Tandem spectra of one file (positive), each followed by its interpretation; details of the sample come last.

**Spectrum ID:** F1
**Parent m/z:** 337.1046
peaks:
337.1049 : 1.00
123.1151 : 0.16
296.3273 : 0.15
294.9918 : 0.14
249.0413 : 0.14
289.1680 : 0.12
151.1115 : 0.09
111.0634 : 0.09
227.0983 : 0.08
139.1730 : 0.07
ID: Small ions: 151.1115 C10H15O+. Elutes at 502 s.

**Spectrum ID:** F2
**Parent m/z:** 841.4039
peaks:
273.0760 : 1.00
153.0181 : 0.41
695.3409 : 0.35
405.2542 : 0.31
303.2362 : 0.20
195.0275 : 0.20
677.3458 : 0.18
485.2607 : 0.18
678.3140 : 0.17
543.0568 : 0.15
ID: Not annotated. Elutes at 486 s.

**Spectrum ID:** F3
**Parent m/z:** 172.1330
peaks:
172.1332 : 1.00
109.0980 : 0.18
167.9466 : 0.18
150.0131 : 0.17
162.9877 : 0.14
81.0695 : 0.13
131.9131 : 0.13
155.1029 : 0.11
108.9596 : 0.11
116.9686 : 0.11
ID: Precursor loses C3H9NO2 to 81.0695. Ion formula probably C9H18NO2+. Elutes at 506 s.

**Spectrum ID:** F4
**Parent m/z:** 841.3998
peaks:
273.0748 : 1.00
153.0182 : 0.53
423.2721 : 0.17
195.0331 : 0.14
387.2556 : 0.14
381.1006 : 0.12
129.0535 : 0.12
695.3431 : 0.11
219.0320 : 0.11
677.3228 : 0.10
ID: Precursor loses C6H10O4 to 695.3431. Ion formula probably C45H61O15+. Elutes at 483 s.

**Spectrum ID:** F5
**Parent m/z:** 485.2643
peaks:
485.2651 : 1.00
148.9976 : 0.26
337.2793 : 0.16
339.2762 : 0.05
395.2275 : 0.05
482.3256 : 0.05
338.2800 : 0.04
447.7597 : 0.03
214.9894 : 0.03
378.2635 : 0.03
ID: Ion formula probably C23H43NaO7P+. This scan alone may not settle the call. Elutes at 485 s.

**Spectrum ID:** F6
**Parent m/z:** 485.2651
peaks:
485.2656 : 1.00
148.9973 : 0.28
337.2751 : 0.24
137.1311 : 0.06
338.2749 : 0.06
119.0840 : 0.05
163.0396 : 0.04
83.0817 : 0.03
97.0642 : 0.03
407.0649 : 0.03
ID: Ion formula probably C23H43NaO7P+. This scan alone may not settle the call. Elutes at 484 s.

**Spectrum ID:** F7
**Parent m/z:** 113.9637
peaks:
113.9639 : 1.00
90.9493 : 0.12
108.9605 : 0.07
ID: Reads as iron adduct ion (FeC2H4NO+). This scan alone may not settle the call. Elutes at 491 s.

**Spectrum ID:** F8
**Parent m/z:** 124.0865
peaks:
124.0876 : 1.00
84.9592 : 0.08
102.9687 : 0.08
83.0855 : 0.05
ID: Ion formula probably C6H10N3+. This scan alone may not settle the call. Elutes at 502 s.

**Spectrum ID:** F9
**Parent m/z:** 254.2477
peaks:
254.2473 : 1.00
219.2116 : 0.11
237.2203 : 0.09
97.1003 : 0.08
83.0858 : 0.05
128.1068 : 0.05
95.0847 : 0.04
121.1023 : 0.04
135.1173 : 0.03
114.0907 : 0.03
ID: Precursor loses NH3 to 237.2203, H2O + NH3 to 219.2116. Composition C16H32NO+; not identified further. Elutes at 496 s.

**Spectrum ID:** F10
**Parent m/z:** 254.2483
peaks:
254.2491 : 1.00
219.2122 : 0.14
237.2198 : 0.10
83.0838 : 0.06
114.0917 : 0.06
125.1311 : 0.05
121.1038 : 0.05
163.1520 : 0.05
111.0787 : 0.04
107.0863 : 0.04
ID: Precursor loses H2O + NH3 to 219.2122. Small ions: 114.0917 C6H12NO+. Elutes at 495 s.

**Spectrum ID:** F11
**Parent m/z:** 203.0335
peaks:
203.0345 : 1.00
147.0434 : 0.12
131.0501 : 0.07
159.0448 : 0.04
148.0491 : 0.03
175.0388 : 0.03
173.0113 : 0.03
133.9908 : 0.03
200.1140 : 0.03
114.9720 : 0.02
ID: Precursor loses CO to 175.0388, CO2 to 159.0448. [M+H]+ of C11H6O4; best candidate, uncertain: Bergaptol, O=c1ccc2c(O)c3ccoc3cc2o1. Elutes at 521 s.

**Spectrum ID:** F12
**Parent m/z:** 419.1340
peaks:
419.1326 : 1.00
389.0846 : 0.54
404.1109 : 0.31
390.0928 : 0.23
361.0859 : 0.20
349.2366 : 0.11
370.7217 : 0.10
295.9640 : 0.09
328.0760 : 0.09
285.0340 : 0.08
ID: Composition C21H23O9+; not identified further. Elutes at 509 s.

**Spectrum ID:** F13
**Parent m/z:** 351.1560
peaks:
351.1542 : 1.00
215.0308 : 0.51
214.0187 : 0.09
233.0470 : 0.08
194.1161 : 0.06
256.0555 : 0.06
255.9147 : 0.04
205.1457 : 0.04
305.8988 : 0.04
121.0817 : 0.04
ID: C20H24NaO4+; most likely C20H24O4 as [M+Na]+. No structure assigned. Class: Prenol lipids. Elutes at 461 s.
Candidates for C20H24O4 [M+Na]+, with the chance of each: COc1cc2oc(=O)ccc2cc1OCC=C(C)CCC=C(C)C (12%); COc1ccc(OCC=C(C)CCC=C(C)C)c2oc(=O)ccc12 (7%); COc1cc2ccc(=O)oc2cc1OCC=C(C)CCC=C(C)C (5%); none of these (76%)

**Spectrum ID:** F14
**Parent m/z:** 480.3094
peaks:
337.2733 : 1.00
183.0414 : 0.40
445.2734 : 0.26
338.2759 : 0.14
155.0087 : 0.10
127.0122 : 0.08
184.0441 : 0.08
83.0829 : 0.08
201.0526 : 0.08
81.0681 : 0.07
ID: Ion formula probably C23H47NO7P+. This scan alone may not settle the call. Elutes at 491 s.

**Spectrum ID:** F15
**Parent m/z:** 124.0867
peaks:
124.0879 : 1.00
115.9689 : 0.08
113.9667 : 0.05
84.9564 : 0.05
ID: Ion formula probably C6H10N3+. Elutes at 475 s.

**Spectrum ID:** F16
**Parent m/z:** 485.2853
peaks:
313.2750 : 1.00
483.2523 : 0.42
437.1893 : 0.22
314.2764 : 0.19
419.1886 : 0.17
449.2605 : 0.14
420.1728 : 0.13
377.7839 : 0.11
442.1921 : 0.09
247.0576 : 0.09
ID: Ion formula probably C22H46O9P+. This scan alone may not settle the call. Elutes at 458 s.

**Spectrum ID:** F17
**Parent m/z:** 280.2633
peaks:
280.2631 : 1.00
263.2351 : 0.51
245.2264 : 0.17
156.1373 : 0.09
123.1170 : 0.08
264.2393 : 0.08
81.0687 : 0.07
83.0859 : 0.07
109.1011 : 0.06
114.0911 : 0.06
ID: Precursor loses H2O + NH3 to 245.2264. Composition C18H34NO+; not identified further. Elutes at 517 s.

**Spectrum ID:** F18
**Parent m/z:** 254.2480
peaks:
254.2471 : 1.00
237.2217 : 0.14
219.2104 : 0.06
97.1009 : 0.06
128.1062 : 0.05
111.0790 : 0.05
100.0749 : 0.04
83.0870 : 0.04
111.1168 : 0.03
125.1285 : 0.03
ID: Precursor loses NH3 to 237.2217, H2O + NH3 to 219.2104. Likely the lipid FA 16:1 amide (C16H31NO, [M+H]+). Elutes at 497 s.

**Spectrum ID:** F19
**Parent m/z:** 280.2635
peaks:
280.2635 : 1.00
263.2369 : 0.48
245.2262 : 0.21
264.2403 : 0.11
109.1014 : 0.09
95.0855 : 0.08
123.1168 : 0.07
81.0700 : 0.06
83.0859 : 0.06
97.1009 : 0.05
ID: Precursor loses NH3 to 263.2369, H2O + NH3 to 245.2262. Likely the lipid FA 18:2 amide (C18H33NO, [M+H]+). Elutes at 518 s.

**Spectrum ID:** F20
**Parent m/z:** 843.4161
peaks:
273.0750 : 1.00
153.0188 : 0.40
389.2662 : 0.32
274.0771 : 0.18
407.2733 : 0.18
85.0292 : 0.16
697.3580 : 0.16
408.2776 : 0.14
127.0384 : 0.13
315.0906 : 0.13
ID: Precursor loses C6H10O4 to 697.3580. Small ions: 127.0384 C6H7O3+. Elutes at 510 s.

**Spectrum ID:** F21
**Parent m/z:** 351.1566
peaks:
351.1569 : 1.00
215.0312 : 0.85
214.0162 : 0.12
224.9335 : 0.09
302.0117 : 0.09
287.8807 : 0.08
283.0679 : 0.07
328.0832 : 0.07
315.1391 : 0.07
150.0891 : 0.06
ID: C20H24NaO4+; most likely C20H24O4 as [M+Na]+. No structure assigned. Elutes at 462 s.

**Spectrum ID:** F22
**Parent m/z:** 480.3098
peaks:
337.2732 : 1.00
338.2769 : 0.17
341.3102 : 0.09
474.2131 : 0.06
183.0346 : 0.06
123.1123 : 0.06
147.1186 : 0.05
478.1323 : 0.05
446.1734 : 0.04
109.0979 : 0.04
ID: Ion formula probably C23H47NO7P+. This scan alone may not settle the call. Elutes at 488 s.

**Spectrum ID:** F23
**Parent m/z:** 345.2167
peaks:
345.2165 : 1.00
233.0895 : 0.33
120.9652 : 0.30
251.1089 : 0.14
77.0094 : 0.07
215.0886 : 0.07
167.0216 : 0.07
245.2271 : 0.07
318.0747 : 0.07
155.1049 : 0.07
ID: Ion formula probably C16H35NaO4P+. Elutes at 464 s.

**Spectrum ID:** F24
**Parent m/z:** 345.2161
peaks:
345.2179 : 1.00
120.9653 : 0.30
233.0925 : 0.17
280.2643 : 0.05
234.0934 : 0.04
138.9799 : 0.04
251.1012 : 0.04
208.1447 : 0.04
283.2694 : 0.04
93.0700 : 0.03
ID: Ion formula probably C16H35NaO4P+. Elutes at 465 s.

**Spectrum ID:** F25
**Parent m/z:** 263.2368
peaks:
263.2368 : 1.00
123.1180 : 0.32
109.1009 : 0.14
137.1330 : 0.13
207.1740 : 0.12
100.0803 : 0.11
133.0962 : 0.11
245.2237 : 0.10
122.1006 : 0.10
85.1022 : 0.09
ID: Precursor loses C4H8 to 207.1740. C18H31O+; most likely C18H30O as [M+H]+. No structure assigned. Elutes at 517 s.

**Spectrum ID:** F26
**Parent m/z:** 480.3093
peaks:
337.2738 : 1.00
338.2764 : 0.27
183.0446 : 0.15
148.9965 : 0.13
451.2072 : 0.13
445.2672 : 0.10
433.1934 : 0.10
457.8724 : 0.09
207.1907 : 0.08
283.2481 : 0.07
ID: Ion formula probably C23H47NO7P+. This scan alone may not settle the call. Elutes at 490 s.

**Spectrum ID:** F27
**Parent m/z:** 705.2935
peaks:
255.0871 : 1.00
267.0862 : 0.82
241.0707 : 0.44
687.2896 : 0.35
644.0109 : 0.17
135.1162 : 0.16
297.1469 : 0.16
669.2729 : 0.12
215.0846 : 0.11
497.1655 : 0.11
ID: Precursor loses 2 H2O to 669.2729. Small ions: 135.1162 C10H15+. Elutes at 471 s.

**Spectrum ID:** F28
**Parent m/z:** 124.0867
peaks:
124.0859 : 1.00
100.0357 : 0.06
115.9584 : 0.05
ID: Ion formula probably C6H10N3+. This scan alone may not settle the call. Elutes at 501 s.

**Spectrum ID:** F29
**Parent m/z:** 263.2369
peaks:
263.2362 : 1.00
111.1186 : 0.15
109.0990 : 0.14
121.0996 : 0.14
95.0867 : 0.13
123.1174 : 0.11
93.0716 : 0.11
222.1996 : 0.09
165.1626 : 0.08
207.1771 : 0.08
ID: Ion formula probably C18H31O+. Elutes at 521 s.

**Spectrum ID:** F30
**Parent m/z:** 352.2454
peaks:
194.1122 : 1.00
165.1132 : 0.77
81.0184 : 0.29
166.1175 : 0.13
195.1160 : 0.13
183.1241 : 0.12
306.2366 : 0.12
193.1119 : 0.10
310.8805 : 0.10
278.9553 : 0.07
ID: Small ions: 165.1132 C8H13N4+. Elutes at 505 s.

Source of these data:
Organism or sample type: Citrus sinensis
Instrument: maXis 4G
Preparation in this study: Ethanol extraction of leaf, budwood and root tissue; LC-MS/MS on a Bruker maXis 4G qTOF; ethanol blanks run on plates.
Sample: genotype: rootstock 897 (Cleo x Flying Dragon Trifoliate); disease rating: 1; setting: orchard grove; material: Budwood; health: Non-Survivor; extract: ethanol; strain: Ruby Red scion
Title: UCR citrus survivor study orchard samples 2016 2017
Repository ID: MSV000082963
